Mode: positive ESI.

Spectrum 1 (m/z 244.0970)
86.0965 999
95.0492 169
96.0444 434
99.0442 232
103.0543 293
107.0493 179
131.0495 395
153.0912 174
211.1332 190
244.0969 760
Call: Tentative composition C14H14NO3+. Confidence 0.67. Retention 2.3 min.
Chance of each structure for C14H14NO3 [M]+: 2-(3-hydroxypyridin-1-ium-1-yl)-3-phenylpropanoate, O=C(O)C(Cc1ccccc1)[n+]1cccc(O)c1 38%; none of these 62%
Peak assignments: m/z 244.0969 C14H14NO3+ (precursor); m/z 131.0495 C9H7O+ (loss of C5H7NO2); m/z 107.0493 C7H7O+ (loss of C7H7NO2); m/z 103.0543 C8H7+ (loss of C6H7NO3); m/z 99.0442 C5H7O2+ (loss of C9H7NO); m/z 96.0444 C5H6NO+ (loss of C9H8O2); m/z 95.0492 C6H7O+ (loss of C8H7NO2)

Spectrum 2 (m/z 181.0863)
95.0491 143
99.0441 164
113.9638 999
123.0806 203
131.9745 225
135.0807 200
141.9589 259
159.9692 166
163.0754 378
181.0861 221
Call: Composition C10H13O3+; not identified further. Much of the strong signal is not assigned to this ion. Retention 2.2 min.

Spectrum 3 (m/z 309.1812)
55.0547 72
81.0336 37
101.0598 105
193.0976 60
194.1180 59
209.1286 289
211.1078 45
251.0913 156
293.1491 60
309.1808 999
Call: C16H25N2O4+; most likely C16H24N2O4 as [M+H]+. No structure assigned. A better scan would help confirm this. Confidence 0.78. Retention 2.3 min.
Peak assignments: m/z 309.1808 C16H25N2O4+ (precursor); m/z 293.1491 C15H21N2O4+ (loss of CH4); m/z 211.1078 C10H15N2O3+ (loss of C6H10O); m/z 209.1286 C11H17N2O2+ (loss of C5H8O2); m/z 194.1180 C11H16NO2+ (loss of C5H9NO2); m/z 193.0976 C10H13N2O2+ (loss of C6H12O2); m/z 101.0598 C5H9O2+; m/z 81.0336 C5H5O+; m/z 55.0547 C4H7+

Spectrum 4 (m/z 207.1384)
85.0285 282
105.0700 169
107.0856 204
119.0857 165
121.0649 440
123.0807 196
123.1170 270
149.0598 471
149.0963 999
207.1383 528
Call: C13H19O2+; most likely C13H18O2 as [M+H]+. No structure assigned. Confidence 0.83. Retention 2.3 min.
Chance of each structure for C13H18O2 [M+H]+: 3,5,5-trimethyl-4-[(E)-3-oxobut-1-enyl]cyclohex-3-en-1-one, CC(=O)C=CC1=C(C)CC(=O)CC1(C)C 7%; 4-Oxo-b-ionone, CC(=O)C=CC1=C(C)C(=O)CCC1(C)C 3%; none of these 90%
Peak assignments: m/z 207.1383 C13H19O2+ (precursor); m/z 149.0963 C10H13O+ (loss of C3H6O); m/z 149.0598 C9H9O2+ (loss of C4H10); m/z 123.1170 C9H15+ (loss of C4H4O2); m/z 123.0807 C8H11O+ (loss of C5H8O); m/z 121.0649 C8H9O+ (loss of C5H10O); m/z 119.0857 C9H11+ (loss of C4H8O2); m/z 107.0856 C8H11+ (loss of C5H8O2); m/z 105.0700 C8H9+ (loss of C5H10O2); m/z 85.0285 C4H5O2+ (loss of C9H14)

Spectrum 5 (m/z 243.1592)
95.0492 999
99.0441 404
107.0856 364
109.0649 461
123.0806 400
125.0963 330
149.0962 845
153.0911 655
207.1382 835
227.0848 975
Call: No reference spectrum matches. No formula scored well. Losses from the precursor: 2 H2O to 207.1382. Fragments with one fitting formula: 125.0963 C8H13O+, 123.0806 C8H11O+, 109.0649 C7H9O+, 107.0856 C8H11+, 99.0441 C5H7O2+, 95.0492 C6H7O+. Retention 2.4 min.

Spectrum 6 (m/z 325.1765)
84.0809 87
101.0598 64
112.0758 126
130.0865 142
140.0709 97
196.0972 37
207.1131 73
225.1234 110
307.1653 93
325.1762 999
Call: Tentative composition C16H25N2O5+. Confidence 0.56. Retention 2.4 min.
Peak assignments: m/z 325.1762 C16H25N2O5+ (precursor); m/z 307.1653 C16H23N2O4+ (loss of H2O); m/z 225.1234 C11H17N2O3+ (loss of C5H8O2); m/z 207.1131 C11H15N2O2+ (loss of C5H10O3); m/z 196.0972 C10H14NO3+ (loss of C6H11NO2); m/z 140.0709 C7H10NO2+ (loss of C9H15NO3); m/z 130.0865 C6H12NO2+ (loss of C10H13NO3); m/z 112.0758 C6H10NO+; m/z 101.0598 C5H9O2+; m/z 84.0809 C5H10N+

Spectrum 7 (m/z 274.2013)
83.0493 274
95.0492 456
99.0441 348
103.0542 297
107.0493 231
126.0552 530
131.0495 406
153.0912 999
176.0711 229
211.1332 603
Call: Tentative composition C14H28NO4+. A better scan would help confirm this. Confidence 0.88. Retention 2.3 min.
Peak assignments: m/z 211.1332 C12H19O3+ (loss of C2H9NO); m/z 131.0495 C9H7O+ (loss of C5H21NO3); m/z 126.0552 C6H8NO2+ (loss of C8H20O2); m/z 107.0493 C7H7O+ (loss of C7H21NO3); m/z 103.0542 C8H7+ (loss of C6H21NO4); m/z 99.0441 C5H7O2+ (loss of C9H21NO2); m/z 95.0492 C6H7O+ (loss of C8H21NO3); m/z 83.0493 C5H7O+ (loss of C9H21NO3)

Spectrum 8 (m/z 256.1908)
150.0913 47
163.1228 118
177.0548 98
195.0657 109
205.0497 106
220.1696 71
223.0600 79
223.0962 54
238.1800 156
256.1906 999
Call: Tentative composition C14H26NO3+. A better scan would help confirm this. Retention 2.2 min.

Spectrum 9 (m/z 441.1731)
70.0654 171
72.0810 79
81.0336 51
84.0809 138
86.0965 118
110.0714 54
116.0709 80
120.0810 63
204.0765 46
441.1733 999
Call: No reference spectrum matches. Ranked ion formulas (unconfirmed): C17H25N6O8+ (88% of fragment height). Fragments with one fitting formula: 120.0810 C8H10N+, 116.0709 C5H10NO2+, 110.0714 C5H8N3+, 86.0965 C5H12N+, 84.0809 C5H10N+, 81.0336 C5H5O+, 72.0810 C4H10N+, 70.0654 C4H8N+. Often a marker: 120.0810 (phenylalanine immonium), 110.0714 (histidine immonium), 86.0965 (leucine or isoleucine immonium); isomers are possible. Retention 2.3 min.

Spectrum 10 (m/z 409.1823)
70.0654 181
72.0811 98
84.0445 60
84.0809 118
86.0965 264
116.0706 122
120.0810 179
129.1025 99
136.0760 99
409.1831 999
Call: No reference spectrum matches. Ranked ion formulas (unconfirmed): C16H29N2O10+ (96% of fragment height). Fragments with one fitting formula: 136.0760 C8H10NO+, 129.1025 C6H13N2O+, 120.0810 C8H10N+, 116.0706 C5H10NO2+, 86.0965 C5H12N+, 84.0809 C5H10N+, 84.0445 C4H6NO+, 72.0811 C4H10N+, 70.0654 C4H8N+. Often a marker: 136.0760 (tyrosine immonium), 120.0810 (phenylalanine immonium), 84.0809 (lysine or pipecolate immonium); isomers are possible. Retention 2.4 min.

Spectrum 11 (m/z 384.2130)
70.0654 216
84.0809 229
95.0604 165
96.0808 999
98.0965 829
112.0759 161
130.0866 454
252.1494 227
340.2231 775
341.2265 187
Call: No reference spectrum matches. Ranked ion formulas (unconfirmed): C18H30N3O6+ (95% of fragment height). Top candidate: [M+H]+ of C18H29N3O6. Assuming C18H30N3O6+: peaks explained: 340.2231 C17H30N3O4+, 252.1494 C16H18N3+, 130.0866 C6H12NO2+, 112.0759 C6H10NO+, 98.0965 C6H12N+, 96.0808 C6H10N+, 95.0604 C5H7N2+, 84.0809 C5H10N+, 70.0654 C4H8N+. Losses from the precursor: CO2 to 340.2231. Retention 2.2 min.

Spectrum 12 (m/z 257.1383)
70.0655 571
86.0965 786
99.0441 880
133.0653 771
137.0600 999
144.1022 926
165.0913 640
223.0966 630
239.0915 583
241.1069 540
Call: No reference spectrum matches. No formula scored well. Fragments with one fitting formula: 165.0913 C10H13O2+, 137.0600 C8H9O2+, 99.0441 C5H7O2+, 86.0965 C5H12N+, 70.0655 C4H8N+. Often a marker: 86.0965 (leucine or isoleucine immonium), 70.0655 (proline immonium); isomers are possible. Retention 2.3 min.

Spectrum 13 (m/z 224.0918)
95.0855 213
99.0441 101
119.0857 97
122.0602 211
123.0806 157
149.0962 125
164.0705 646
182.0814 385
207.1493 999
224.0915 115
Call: C11H14NO4+; most likely C11H13NO4 as [M+H]+. No structure assigned. Confidence 0.94. Retention 2.3 min.
Peak assignments: m/z 224.0915 C11H14NO4+ (precursor); m/z 182.0814 C9H12NO3+ (loss of C2H2O); m/z 164.0705 C9H10NO2+ (loss of C2H4O2); m/z 149.0962 C10H13O+ (loss of CHNO3); m/z 123.0806 C8H11O+ (loss of C3H3NO3); m/z 122.0602 C7H8NO+ (loss of C4H6O3); m/z 119.0857 C9H11+ (loss of C2H3NO4); m/z 99.0441 C5H7O2+ (loss of C6H7NO2); m/z 95.0855 C7H11+ (loss of C4H3NO4)

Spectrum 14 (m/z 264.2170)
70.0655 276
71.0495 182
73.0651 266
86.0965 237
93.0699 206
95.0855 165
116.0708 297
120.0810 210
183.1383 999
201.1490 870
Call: Tentative composition C13H30NO4+. Confidence 0.81. Retention 2.3 min.
Peak assignments: m/z 201.1490 C11H21O3+ (loss of C2H9NO); m/z 183.1383 C11H19O2+ (loss of C2H11NO2); m/z 95.0855 C7H11+ (loss of C6H19NO4); m/z 93.0699 C7H9+ (loss of C6H21NO4); m/z 73.0651 C4H9O+ (loss of C9H21NO3); m/z 71.0495 C4H7O+ (loss of C9H23NO3)

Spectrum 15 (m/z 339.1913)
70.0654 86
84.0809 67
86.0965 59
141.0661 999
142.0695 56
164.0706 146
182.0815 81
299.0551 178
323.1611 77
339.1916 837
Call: Tentative composition C17H27N2O5+. A better scan would help confirm this. Confidence 0.77. Retention 2.4 min.
Peak assignments: m/z 339.1916 C17H27N2O5+ (precursor); m/z 323.1611 C16H23N2O5+ (loss of CH4); m/z 182.0815 C9H12NO3+ (loss of C8H15NO2); m/z 164.0706 C9H10NO2+ (loss of C8H17NO3); m/z 141.0661 C6H9N2O2+ (loss of C11H18O3); m/z 86.0965 C5H12N+; m/z 84.0809 C5H10N+; m/z 70.0654 C4H8N+

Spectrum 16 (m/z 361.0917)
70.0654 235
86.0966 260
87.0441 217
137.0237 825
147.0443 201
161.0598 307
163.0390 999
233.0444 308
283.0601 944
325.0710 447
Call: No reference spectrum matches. No formula scored well. Losses from the precursor: 2 H2O to 325.0710. Fragments with one fitting formula: 87.0441 C4H7O2+, 86.0966 C5H12N+, 70.0654 C4H8N+. Often a marker: 86.0966 (leucine or isoleucine immonium), 70.0654 (proline immonium); isomers are possible. Retention 2.3 min.

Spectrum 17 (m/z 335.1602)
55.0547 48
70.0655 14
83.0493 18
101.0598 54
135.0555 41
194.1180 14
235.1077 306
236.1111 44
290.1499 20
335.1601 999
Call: Tentative composition C17H23N2O5+. A better scan would help confirm this. Confidence 0.77. Retention 2.3 min.
Peak assignments: m/z 335.1601 C17H23N2O5+ (precursor); m/z 235.1077 C12H15N2O3+ (loss of C5H8O2); m/z 194.1180 C11H16NO2+ (loss of C6H7NO3); m/z 135.0555 C7H7N2O+; m/z 101.0598 C5H9O2+; m/z 83.0493 C5H7O+; m/z 70.0655 C4H8N+; m/z 55.0547 C4H7+

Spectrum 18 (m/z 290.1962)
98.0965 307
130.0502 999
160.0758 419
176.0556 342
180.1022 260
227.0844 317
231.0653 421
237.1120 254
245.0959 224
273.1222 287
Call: Tentative composition C14H28NO5+. Confidence 0.63. Retention 2.4 min.
Peak assignments: m/z 176.0556 C6H10NO5+ (loss of C8H18)

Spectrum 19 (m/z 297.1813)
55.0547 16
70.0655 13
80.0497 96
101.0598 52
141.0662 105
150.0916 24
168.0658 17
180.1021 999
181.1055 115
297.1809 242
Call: Tentative composition C15H25N2O4+. This ion alone may not settle the call. Confidence 0.59. Retention 2.3 min.
Peak assignments: m/z 297.1809 C15H25N2O4+ (precursor); m/z 180.1021 C10H14NO2+ (loss of C5H11NO2); m/z 141.0662 C6H9N2O2+ (loss of C9H16O2); m/z 101.0598 C5H9O2+ (loss of C10H16N2O2); m/z 80.0497 C5H6N+

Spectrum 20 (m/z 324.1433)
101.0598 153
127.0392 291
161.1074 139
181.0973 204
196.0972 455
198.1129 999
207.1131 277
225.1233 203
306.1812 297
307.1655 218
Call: C16H22NO6+; most likely C16H21NO6 as [M+H]+. No structure assigned. Confidence 0.83. Retention 2.3 min.
Peak assignments: m/z 198.1129 C10H16NO3+ (loss of C6H6O3); m/z 196.0972 C10H14NO3+ (loss of C6H8O3); m/z 127.0392 C6H7O3+ (loss of C10H15NO3); m/z 101.0598 C5H9O2+

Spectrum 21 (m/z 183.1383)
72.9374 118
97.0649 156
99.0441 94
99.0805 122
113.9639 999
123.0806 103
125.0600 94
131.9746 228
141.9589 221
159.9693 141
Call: Composition C11H19O2+; not identified further. A better scan would help confirm this. Much of the strong signal is not assigned to this ion. Retention 2.3 min.

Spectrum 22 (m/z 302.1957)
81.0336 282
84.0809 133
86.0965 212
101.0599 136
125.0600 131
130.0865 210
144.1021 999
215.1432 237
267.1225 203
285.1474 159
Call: Tentative composition C15H28NO5+. Confidence 0.57. Retention 2.4 min.
Peak assignments: m/z 144.1021 C7H14NO2+ (loss of C8H14O3); m/z 130.0865 C6H12NO2+ (loss of C9H16O3); m/z 125.0600 C7H9O2+ (loss of C8H19NO3); m/z 101.0599 C5H9O2+; m/z 86.0965 C5H12N+; m/z 84.0809 C5H10N+; m/z 81.0336 C5H5O+

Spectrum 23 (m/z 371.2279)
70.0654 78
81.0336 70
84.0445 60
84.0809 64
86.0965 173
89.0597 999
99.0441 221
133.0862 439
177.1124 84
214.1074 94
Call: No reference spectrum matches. No formula scored well. Fragments with one fitting formula: 133.0862 C6H13O3+, 99.0441 C5H7O2+, 89.0597 C4H9O2+, 86.0965 C5H12N+, 84.0809 C5H10N+, 84.0445 C4H6NO+, 81.0336 C5H5O+, 70.0654 C4H8N+. Often a marker: 133.0862 (polyethylene glycol unit), 89.0597 (polyethylene glycol unit), 86.0965 (leucine or isoleucine immonium); isomers are possible. Retention 2.4 min.

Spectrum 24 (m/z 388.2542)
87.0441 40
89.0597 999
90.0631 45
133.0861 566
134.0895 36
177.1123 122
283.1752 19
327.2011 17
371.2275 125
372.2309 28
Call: [M+NH4]+ of C16H34O9, probably Octaethylene glycol, OCCOCCOCCOCCOCCOCCOCCOCCO. Class: Organooxygen compounds. Confidence 0.90. Retention 2.4 min.
Chance of each structure for C16H34O9 [M+NH4]+: Octaethylene glycol, OCCOCCOCCOCCOCCOCCOCCOCCO 90%; none of these 10%
Peak assignments: m/z 371.2275 C16H35O9+ (loss of NH3); m/z 177.1123 C8H17O4+ (*CCOCCOCCOCCO); m/z 133.0861 C6H13O3+ (*CCOCCOCCO); m/z 89.0597 C4H9O2+ (*CCOCCO)

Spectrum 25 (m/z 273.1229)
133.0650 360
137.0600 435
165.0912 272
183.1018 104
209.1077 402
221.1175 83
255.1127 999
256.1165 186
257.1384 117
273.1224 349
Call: C15H17N2O3+; most likely C15H16N2O3 as [M+H]+. No structure assigned. A better scan would help confirm this. Confidence 0.72. Retention 2.4 min.
Peak assignments: m/z 273.1224 C15H17N2O3+ (precursor); m/z 255.1127 C15H15N2O2+ (loss of H2O); m/z 209.1077 C14H13N2+ (loss of CH2O2 + H2O); m/z 165.0912 C10H13O2+ (loss of C5H4N2O); m/z 137.0600 C8H9O2+ (loss of C7H8N2O); m/z 133.0650 C9H9O+ (loss of C6H8N2O2)

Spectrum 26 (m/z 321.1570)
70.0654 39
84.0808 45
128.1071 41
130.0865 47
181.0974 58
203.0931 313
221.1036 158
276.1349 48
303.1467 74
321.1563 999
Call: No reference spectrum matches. No formula scored well. Losses from the precursor: H2O to 303.1467, CH3NO to 276.1349. Fragments with one fitting formula: 130.0865 C6H12NO2+, 128.1071 C7H14NO+, 84.0808 C5H10N+, 70.0654 C4H8N+. Retention 2.2 min.

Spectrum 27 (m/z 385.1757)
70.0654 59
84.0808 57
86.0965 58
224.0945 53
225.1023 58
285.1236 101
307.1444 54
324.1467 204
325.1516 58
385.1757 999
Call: Tentative composition C21H25N2O5+. A better scan would help confirm this. Confidence 0.77. Retention 2.2 min.
Peak assignments: m/z 385.1757 C21H25N2O5+ (precursor); m/z 324.1467 C19H20N2O3+•; m/z 307.1444 C19H19N2O2+ (loss of C2H6O3); m/z 285.1236 C16H17N2O3+ (loss of C5H8O2); m/z 225.1023 C14H13N2O+ (loss of C7H12O4); m/z 224.0945 C14H12N2O+•; m/z 86.0965 C5H12N+; m/z 84.0808 C5H10N+; m/z 70.0654 C4H8N+

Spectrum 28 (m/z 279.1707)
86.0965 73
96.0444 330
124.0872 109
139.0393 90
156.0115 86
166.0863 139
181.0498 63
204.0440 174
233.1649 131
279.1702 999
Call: C15H23N2O3+; most likely C15H22N2O3 as [M+H]+. No structure assigned. Confidence 0.81. Retention 2.3 min.
Peak assignments: m/z 279.1702 C15H23N2O3+ (precursor); m/z 233.1649 C14H21N2O+ (loss of CH2O2); m/z 166.0863 C9H12NO2+ (loss of C6H11NO); m/z 139.0393 C7H7O3+ (loss of C8H16N2); m/z 96.0444 C5H6NO+ (loss of C10H17NO2); m/z 86.0965 C5H12N+ (loss of C10H11NO3)

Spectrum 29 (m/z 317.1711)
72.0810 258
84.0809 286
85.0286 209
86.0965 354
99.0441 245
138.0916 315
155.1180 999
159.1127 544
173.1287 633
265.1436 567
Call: Tentative composition C14H25N2O6+. Confidence 0.63. Retention 2.2 min.
Peak assignments: m/z 173.1287 C8H17N2O2+ (loss of C6H8O4); m/z 159.1127 C7H15N2O2+ (loss of C7H10O4); m/z 155.1180 C8H15N2O+ (loss of C6H10O5); m/z 138.0916 C8H12NO+ (loss of C6H13NO5); m/z 99.0441 C5H7O2+; m/z 86.0965 C5H12N+; m/z 85.0286 C4H5O2+; m/z 84.0809 C5H10N+; m/z 72.0810 C4H10N+

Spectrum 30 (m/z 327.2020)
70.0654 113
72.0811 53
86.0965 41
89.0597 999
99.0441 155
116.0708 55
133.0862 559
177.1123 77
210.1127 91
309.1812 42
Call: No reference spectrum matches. No formula scored well. Fragments with one fitting formula: 133.0862 C6H13O3+, 116.0708 C5H10NO2+, 99.0441 C5H7O2+, 89.0597 C4H9O2+, 72.0811 C4H10N+, 70.0654 C4H8N+. Often a marker: 133.0862 (polyethylene glycol unit), 89.0597 (polyethylene glycol unit); isomers are possible. Retention 2.2 min.

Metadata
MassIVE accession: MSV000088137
